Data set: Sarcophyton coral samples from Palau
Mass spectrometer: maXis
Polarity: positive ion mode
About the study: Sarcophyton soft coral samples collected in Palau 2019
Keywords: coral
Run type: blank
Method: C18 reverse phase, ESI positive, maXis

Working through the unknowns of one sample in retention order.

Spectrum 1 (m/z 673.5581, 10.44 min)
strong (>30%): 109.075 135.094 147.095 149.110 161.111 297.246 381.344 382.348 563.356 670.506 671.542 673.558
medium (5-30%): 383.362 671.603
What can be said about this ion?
No formula scored well. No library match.

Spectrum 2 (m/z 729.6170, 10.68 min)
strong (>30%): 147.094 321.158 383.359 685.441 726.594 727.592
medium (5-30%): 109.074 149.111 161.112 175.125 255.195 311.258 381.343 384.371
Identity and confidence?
No formula scored well. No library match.

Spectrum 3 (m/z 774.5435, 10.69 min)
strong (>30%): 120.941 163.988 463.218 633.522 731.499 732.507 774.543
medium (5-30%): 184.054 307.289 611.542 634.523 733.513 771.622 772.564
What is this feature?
Neutral losses: C2H8NO4P to 633.522. No formula scored well. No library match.
